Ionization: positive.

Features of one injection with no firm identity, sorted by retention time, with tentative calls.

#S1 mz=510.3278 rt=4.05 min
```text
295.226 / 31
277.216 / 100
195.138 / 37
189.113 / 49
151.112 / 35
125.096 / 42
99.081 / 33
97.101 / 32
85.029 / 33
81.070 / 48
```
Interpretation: Ion C24H48NO10+, likely [M+NH4]+ of C24H44O10; structure open.
Peak formulas, by exact mass: 277.216 C18H29O2+; 195.138 C12H19O2+; 189.113 C9H17O4+; 151.112 C10H15O+; 125.096 C8H13O+; 99.081 C6H11O+; 97.101 C7H13+; 85.029 C4H5O2+; 81.070 C6H9+

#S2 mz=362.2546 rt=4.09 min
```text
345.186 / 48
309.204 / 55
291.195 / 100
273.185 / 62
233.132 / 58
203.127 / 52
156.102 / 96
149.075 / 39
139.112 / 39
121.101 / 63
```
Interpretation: Tentative composition C18H36NO6+.
Peak formulas, by exact mass: 291.195 C18H27O3+ (H9NO3 lost); 273.185 C18H25O2+ (H11NO4 lost); 203.127 C10H19O4+; 156.102 C8H14NO2+; 139.112 C9H15O+; 121.101 C9H13+

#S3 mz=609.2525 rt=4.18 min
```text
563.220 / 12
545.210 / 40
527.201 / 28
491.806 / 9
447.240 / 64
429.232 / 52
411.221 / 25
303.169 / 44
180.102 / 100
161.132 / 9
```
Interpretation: Fragments with one fitting formula: 161.132 C12H17+. No confident formula. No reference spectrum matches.

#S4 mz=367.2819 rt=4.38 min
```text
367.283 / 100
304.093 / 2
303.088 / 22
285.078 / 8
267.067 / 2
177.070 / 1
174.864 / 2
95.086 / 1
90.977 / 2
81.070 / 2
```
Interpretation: Fragments with one fitting formula: 95.086 C7H11+, 81.070 C6H9+. No confident formula. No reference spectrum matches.

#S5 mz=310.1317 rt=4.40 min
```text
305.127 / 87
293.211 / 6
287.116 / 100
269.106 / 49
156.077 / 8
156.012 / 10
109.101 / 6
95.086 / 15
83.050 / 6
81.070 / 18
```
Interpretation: Fragments with one fitting formula: 109.101 C8H13+, 95.086 C7H11+, 83.050 C5H7O+, 81.070 C6H9+. No confident formula. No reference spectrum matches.

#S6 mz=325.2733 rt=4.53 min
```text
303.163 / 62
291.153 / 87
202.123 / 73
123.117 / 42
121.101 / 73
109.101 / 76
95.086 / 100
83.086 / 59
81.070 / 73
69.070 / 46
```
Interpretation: Ion C20H37O3+, likely [M+H]+ of C20H36O3; structure open.
Peak formulas, by exact mass: 123.117 C9H15+; 121.101 C9H13+; 109.101 C8H13+; 95.086 C7H11+; 83.086 C6H11+; 81.070 C6H9+; 69.070 C5H9+

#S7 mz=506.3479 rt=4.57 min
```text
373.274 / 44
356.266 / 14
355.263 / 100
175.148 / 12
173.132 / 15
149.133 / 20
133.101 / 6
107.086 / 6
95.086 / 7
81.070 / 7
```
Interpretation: Ion C29H48NO6+, likely [M+NH4]+ of C29H44O6; structure open.
Peak formulas, by exact mass: 373.274 C24H37O3+; 355.263 C24H35O2+; 175.148 C13H19+; 173.132 C13H17+; 149.133 C11H17+; 133.101 C10H13+; 107.086 C8H11+; 95.086 C7H11+; 81.070 C6H9+

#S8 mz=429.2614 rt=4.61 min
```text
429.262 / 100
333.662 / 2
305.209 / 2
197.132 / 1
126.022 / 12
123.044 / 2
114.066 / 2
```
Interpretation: Tentative composition C24H38NaO5+.
